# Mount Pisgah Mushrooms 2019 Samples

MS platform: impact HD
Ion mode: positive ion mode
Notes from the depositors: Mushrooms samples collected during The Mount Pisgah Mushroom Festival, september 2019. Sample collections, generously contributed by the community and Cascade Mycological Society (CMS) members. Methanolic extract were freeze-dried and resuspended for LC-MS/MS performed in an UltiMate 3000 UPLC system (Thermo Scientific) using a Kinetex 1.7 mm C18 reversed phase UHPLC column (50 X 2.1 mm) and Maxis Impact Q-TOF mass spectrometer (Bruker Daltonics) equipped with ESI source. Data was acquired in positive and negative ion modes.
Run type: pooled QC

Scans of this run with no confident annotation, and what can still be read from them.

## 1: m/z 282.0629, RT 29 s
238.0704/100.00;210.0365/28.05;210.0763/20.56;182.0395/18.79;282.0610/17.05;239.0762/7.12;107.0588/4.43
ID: Tentative formulas, best first: C12H12NO7+ (score 0.10, explains 37%).

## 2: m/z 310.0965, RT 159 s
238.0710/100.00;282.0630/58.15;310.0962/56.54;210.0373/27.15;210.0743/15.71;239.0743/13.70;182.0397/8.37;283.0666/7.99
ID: Tentative formulas, best first: C11H20NO7S+ (score 0.11, explains 57%).

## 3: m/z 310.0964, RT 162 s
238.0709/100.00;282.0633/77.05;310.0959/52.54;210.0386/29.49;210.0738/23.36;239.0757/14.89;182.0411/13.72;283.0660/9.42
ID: Mass differences fit C2H4 to 282.0633. Tentative formulas, best first: C11H20NO7S+ (score 0.24, explains 62%).

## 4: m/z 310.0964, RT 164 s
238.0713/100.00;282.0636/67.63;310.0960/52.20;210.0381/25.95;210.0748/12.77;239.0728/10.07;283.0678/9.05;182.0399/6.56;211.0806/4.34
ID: Mass differences fit C2H4 to 282.0636. Tentative formulas, best first: C11H20NO7S+ (score 0.13, explains 61%).

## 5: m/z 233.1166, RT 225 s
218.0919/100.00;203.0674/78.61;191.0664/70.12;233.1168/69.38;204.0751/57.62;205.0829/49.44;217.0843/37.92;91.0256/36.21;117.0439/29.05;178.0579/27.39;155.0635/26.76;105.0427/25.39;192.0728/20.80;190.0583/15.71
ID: No annotation.

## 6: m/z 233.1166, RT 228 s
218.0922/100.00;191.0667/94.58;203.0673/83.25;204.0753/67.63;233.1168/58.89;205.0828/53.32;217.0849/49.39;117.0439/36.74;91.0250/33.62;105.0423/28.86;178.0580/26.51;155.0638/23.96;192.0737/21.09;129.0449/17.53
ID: Tentative composition C14H17O3+. This spectrum alone may not be enough to confirm it. Some main peaks are unassigned, so the spectrum may be mixed.

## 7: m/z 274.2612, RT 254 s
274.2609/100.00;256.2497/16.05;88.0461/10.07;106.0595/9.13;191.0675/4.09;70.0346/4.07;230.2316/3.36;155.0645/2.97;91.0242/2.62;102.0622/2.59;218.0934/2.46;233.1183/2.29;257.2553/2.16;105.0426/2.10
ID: Mass differences fit H2O to 256.2497.

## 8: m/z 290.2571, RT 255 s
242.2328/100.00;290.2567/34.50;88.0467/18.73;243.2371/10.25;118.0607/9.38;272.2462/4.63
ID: No confident match or formula.

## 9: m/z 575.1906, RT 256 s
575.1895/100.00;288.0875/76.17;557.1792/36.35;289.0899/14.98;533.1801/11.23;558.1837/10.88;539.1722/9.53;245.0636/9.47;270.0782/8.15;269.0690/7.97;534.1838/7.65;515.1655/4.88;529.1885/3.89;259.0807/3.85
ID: Ion C32H31O10+, likely [M+H]+ of C32H30O10; structure open.

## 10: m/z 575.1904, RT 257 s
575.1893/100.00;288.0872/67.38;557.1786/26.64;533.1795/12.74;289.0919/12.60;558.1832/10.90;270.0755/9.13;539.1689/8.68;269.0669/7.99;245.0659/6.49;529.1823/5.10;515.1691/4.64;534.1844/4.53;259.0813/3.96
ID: Ion C32H31O10+, likely [M+H]+ of C32H30O10; structure open.

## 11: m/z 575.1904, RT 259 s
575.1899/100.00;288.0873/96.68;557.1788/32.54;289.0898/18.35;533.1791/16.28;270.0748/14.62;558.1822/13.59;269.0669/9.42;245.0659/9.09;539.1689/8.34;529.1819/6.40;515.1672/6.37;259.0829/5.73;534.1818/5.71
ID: Ion C32H31O10+, likely [M+H]+ of C32H30O10; structure open.

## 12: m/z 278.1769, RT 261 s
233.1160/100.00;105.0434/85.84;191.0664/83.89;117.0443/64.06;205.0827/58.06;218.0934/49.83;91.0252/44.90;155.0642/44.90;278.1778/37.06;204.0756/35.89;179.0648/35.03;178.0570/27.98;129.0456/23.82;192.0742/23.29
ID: Unknown.

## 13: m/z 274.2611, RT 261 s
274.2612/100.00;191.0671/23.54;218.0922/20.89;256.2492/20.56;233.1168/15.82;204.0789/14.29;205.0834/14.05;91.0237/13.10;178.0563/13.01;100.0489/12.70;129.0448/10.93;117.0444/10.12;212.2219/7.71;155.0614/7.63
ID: Mass differences fit H2O to 256.2492.

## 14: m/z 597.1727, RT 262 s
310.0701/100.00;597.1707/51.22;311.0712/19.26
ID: Tentative composition C32H30NaO10+. This ion alone may not settle the call.

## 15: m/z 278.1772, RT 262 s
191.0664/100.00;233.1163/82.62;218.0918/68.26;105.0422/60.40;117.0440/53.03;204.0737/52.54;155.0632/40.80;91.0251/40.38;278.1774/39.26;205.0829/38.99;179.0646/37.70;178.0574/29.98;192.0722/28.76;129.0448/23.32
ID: Unknown.

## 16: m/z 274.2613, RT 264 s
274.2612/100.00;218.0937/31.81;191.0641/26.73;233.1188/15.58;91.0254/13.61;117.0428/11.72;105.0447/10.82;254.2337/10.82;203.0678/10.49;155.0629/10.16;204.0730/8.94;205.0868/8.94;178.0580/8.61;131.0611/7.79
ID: No annotation.

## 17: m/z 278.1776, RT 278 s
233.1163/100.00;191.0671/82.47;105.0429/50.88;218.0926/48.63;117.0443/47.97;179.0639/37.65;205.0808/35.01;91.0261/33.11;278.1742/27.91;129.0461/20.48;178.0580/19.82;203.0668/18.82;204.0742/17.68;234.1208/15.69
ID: No confident match or formula.

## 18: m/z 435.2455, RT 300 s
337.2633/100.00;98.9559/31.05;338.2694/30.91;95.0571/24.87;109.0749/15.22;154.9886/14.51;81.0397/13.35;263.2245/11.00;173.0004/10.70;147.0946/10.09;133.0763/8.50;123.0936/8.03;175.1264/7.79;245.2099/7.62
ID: Fragments with one fitting formula: 133.0763 C8H9N2+.

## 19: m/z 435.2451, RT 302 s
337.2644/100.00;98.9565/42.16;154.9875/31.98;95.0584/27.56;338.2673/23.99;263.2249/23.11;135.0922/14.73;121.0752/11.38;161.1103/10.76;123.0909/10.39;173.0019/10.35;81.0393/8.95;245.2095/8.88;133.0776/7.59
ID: Fragments with one fitting formula: 123.0909 C7H11N2+, 121.0752 C7H9N2+.

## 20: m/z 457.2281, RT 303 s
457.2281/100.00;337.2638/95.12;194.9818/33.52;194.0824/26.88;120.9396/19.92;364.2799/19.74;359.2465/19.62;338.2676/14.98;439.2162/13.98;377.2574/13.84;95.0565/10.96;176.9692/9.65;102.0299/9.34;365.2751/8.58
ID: Mass differences fit H2O to 439.2162.

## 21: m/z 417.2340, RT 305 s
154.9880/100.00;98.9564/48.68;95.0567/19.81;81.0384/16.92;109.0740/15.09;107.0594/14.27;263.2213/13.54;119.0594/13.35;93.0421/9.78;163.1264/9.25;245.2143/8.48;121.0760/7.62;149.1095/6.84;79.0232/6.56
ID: Fragments with one fitting formula: 121.0760 C7H9N2+.

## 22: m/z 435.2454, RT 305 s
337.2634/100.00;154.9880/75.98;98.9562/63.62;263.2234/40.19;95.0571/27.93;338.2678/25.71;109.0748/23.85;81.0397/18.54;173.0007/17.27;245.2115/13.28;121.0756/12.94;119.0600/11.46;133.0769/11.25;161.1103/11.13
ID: Fragments with one fitting formula: 121.0756 C7H9N2+, 119.0600 C7H7N2+.

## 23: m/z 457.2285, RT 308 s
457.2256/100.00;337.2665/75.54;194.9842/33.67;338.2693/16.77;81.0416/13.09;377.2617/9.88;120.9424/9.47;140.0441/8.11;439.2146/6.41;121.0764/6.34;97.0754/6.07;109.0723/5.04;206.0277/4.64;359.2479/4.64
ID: Mass differences fit HPO3 to 377.2617. Fragments with one fitting formula: 121.0764 C7H9N2+, 97.0754 C5H9N2+.

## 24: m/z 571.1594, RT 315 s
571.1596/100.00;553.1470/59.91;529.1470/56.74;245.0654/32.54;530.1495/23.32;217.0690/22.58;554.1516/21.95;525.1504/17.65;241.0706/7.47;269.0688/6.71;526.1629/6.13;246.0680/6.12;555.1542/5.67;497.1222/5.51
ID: Mass differences fit H2O to 553.1470, C2H2O to 529.1470.

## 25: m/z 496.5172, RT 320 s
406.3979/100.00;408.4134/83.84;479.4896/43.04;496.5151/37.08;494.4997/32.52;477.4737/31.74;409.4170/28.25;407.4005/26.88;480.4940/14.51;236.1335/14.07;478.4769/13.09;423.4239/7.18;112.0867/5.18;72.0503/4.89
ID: Mass differences fit NH3 to 479.4896. Fragments with one fitting formula: 112.0867 C5H10N3+.

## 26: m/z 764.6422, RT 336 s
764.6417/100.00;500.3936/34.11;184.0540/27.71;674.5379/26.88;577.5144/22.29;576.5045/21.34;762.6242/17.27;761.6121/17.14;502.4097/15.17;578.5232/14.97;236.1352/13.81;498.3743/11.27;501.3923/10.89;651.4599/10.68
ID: No confident match or formula.

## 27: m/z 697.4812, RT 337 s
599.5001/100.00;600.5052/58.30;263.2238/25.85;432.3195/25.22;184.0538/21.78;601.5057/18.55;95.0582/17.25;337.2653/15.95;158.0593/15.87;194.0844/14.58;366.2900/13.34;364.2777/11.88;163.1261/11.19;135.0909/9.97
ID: The ion is C39H70O8P+. A better scan would help confirm this.

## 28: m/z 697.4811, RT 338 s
599.5023/100.00 [C39H67O4+ (H3PO4 lost)];600.5048/44.24;337.2648/18.03;601.5149/13.29;366.2860/12.62;184.0541/11.96;432.3254/11.00 [C27H44O4+•];148.0755/9.42;109.0745/9.06;194.0827/9.01;340.2776/8.65;263.2229/8.55 [C14H31O4+];597.4855/8.45 [C39H65O4+ (H5O4P lost)];95.0569/7.89
ID: Ion C39H70O8P+, likely [M+H]+ of C39H69O8P; structure open. (p = 0.90)

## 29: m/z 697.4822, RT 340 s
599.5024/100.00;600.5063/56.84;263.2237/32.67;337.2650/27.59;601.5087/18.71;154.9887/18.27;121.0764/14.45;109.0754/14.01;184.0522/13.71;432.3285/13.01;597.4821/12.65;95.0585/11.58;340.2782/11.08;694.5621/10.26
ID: Ion C39H70O8P+, likely [M+H]+ of C39H69O8P; structure open.
